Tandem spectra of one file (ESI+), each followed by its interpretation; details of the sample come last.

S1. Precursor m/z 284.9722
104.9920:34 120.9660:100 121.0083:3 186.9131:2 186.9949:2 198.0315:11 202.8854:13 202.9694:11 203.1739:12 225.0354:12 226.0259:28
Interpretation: Probably not a sample metabolite as such: salt cluster ion, C6H9O6Na3K+. RT 2.7 min.

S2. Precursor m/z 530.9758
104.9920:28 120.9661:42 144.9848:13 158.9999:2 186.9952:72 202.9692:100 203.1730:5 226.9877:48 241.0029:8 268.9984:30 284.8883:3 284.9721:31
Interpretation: Likely inorganic or metal-containing ion. RT 2.7 min.

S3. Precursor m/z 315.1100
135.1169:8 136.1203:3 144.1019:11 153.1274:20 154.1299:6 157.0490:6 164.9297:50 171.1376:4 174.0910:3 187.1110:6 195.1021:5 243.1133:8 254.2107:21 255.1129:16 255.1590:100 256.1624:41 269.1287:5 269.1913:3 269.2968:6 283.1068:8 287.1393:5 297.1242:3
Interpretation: Low-mass fragments fit 153.1274 C10H17O+, 144.1019 C7H14NO2+, 135.1169 C10H15+. No formula scored well. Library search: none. RT 3.0 min.

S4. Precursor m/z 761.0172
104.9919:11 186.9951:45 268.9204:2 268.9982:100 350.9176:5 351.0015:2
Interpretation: Probably not a sample metabolite as such: salt cluster ion, C18H27O18Na10+. RT 2.7 min.

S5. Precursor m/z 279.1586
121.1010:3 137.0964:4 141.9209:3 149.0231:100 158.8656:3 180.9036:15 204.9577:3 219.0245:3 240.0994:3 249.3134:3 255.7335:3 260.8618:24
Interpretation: C16H23O4+; most likely C16H22O4 as [M+H]+. No structure assigned. Likely class: Benzene and substituted derivatives. RT 1.9 min.
Structure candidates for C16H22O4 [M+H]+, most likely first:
Dibutyl phthalate, CCCCOC(=O)c1ccccc1C(=O)OCCCC (30%)
MEHP, CCCCC(CC)COC(=O)c1ccccc1C(=O)O (11%)
Diisobutyl phthalate, CC(C)COC(=O)c1ccccc1C(=O)OCC(C)C (10%)
Octyl hydrogen phthalate, CCCCCCCCOC(=O)c1ccccc1C(=O)O (6%)
something else (43%)
Annotated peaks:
149.0231 C8H5O3+
137.0964 C9H13O+

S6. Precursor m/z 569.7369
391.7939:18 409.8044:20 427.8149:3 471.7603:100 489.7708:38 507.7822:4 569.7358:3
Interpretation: Likely inorganic or metal-containing ion. RT 1.8 min.

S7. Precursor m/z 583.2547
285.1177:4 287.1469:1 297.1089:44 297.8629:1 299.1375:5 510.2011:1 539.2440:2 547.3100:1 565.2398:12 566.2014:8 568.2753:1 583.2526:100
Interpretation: Best ion formula, uncertain: C33H35N4O6+. A better scan would help confirm this. RT 2.3 min.

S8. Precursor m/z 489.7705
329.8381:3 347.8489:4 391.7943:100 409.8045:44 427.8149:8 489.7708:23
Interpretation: Likely inorganic or metal-containing ion. RT 1.9 min.

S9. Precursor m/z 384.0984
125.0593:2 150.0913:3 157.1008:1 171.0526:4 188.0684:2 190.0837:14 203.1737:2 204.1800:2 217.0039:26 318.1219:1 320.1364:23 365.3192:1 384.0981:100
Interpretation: [M+Na]+ of C17H19N3O4S, probably Omeprazole sulfone, COc1ccc2nc(S(=O)(=O)Cc3ncc(C)c(OC)c3C)[nH]c2c1. Likely class: Benzimidazoles. RT 2.9 min.
Structure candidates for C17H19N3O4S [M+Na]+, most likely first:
Omeprazole sulfone, COc1ccc2nc(S(=O)(=O)Cc3ncc(C)c(OC)c3C)[nH]c2c1 (88%)
5-hydroxyomeprazole, COc1ccc2nc([S+]([O-])Cc3ncc(CO)c(OC)c3C)[nH]c2c1 (5%)
something else (7%)
Annotated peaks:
384.0981 precursor
320.1364 C17H19N3NaO2+ (loss of O2S)
217.0039 C8H6N2NaO2S+
190.0837 C9H13NNaO2+
188.0684 C9H11NNaO2+
171.0526 C8H8N2NaO+
150.0913 C9H12NO+
125.0593 C7H9O2+

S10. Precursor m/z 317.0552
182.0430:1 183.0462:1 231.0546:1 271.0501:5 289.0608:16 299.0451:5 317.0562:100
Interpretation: Mass differences fit H2O to 299.0451, CO to 289.0608, CH2O2 to 271.0501. Ranked ion formulas (unconfirmed): C10H13N4O6S+ (score 0.10, explains 100%). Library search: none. RT 2.3 min.

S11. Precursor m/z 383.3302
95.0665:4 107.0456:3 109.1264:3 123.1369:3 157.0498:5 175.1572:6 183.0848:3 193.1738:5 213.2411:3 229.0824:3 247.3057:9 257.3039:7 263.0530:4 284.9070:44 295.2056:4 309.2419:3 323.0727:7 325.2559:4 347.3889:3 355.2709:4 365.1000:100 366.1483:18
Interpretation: Best ion formula, uncertain: C27H43O+. A better scan would help confirm this. Some main peaks are unassigned, so the spectrum may be mixed. RT 2.0 min.

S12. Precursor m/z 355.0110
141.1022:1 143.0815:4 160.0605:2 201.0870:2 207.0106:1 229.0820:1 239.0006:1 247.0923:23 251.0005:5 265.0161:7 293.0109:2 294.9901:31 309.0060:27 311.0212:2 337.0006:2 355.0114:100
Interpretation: Mass differences fit CH2O2 to 309.0060, C2H4O2 to 294.9901. Low-mass fragments fit 143.0815 C6H11N2O2+. No formula scored well. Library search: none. RT 2.1 min.

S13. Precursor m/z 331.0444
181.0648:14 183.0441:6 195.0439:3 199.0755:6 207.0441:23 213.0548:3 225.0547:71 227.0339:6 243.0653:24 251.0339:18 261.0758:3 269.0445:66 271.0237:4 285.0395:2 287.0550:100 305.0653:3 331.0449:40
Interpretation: Mass differences fit CO2 to 287.0550. Ranked ion formulas (unconfirmed): C16H11O8+ (score 0.89, explains 87%). Under C16H11O8+: fragment formulas: 287.0550 C15H11O6+, 269.0445 C15H9O5+, 243.0653 C14H11O4+, 227.0339 C13H7O4+, 225.0547 C14H9O3+, 199.0755 C13H11O2+, 183.0441 C12H7O2+, 181.0648 C13H9O+. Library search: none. RT 2.1 min.

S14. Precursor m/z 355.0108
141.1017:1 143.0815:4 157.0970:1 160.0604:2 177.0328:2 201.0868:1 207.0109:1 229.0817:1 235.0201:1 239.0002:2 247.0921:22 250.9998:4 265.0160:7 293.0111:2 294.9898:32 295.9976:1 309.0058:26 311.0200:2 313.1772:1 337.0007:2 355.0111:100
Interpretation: Mass differences fit CH2O2 to 309.0058, C2H4O2 to 294.9898. Low-mass fragments fit 143.0815 C6H11N2O2+. No formula scored well. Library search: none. RT 2.2 min.

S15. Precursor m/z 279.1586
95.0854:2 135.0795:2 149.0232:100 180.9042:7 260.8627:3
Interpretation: C16H23O4+; most likely C16H22O4 as [M+H]+. No structure assigned. Likely class: Benzene and substituted derivatives. RT 3.1 min.
Structure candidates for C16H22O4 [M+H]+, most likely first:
Dibutyl phthalate, CCCCOC(=O)c1ccccc1C(=O)OCCCC (30%)
MEHP, CCCCC(CC)COC(=O)c1ccccc1C(=O)O (11%)
Diisobutyl phthalate, CC(C)COC(=O)c1ccccc1C(=O)OCC(C)C (10%)
Octyl hydrogen phthalate, CCCCCCCCOC(=O)c1ccccc1C(=O)O (6%)
something else (43%)
Annotated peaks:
149.0232 C8H5O3+

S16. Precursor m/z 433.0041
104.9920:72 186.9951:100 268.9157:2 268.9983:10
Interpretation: Probably not a sample metabolite as such: salt cluster ion, C10H15O10Na6+. RT 2.8 min.

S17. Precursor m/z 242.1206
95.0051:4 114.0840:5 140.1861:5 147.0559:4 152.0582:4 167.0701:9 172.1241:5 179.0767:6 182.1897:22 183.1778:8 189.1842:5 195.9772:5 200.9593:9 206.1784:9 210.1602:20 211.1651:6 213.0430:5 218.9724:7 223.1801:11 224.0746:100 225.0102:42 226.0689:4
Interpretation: Best ion formula, uncertain: C12H20NO2S+. A better scan would help confirm this. Some main peaks are unassigned, so the spectrum may be mixed. RT 3.0 min.

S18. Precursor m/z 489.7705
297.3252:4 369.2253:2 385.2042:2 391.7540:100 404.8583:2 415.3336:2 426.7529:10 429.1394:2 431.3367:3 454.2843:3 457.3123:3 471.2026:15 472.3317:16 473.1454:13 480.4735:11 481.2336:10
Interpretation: Likely inorganic or metal-containing ion. A better scan would help confirm this. RT 1.9 min.

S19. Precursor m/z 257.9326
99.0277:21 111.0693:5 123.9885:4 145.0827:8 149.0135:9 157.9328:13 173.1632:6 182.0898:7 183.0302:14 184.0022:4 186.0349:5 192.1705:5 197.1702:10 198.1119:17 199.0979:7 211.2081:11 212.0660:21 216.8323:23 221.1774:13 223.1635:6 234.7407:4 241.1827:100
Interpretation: Likely inorganic or metal-containing ion. A better scan would help confirm this. RT 1.9 min.

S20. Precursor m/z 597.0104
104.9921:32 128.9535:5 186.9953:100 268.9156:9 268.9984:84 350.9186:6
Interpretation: Probably not a sample metabolite as such: salt cluster ion, C14H21O14Na8+. RT 2.8 min.

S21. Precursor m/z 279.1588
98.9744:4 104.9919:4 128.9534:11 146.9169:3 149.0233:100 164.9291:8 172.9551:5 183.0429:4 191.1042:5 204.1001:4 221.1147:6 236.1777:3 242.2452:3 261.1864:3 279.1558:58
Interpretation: C16H23O4+; most likely C16H22O4 as [M+H]+. No structure assigned. Likely class: Benzene and substituted derivatives. A better scan would help confirm this. RT 2.6 min.
Structure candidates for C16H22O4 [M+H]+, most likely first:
Dibutyl phthalate, CCCCOC(=O)c1ccccc1C(=O)OCCCC (29%)
Diisobutyl phthalate, CC(C)COC(=O)c1ccccc1C(=O)OCC(C)C (9%)
MEHP, CCCCC(CC)COC(=O)c1ccccc1C(=O)O (6%)
Octyl hydrogen phthalate, CCCCCCCCOC(=O)c1ccccc1C(=O)O (4%)
something else (52%)
Annotated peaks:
279.1558 precursor
149.0233 C8H5O3+

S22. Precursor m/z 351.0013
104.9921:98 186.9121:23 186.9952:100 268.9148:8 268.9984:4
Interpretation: Probably not a sample metabolite as such: salt cluster ion, C8H12O8Na5+. RT 2.7 min.

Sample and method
Organism: Homo sapiens
Mass spectrometer: LTQ Velos ETD
Sample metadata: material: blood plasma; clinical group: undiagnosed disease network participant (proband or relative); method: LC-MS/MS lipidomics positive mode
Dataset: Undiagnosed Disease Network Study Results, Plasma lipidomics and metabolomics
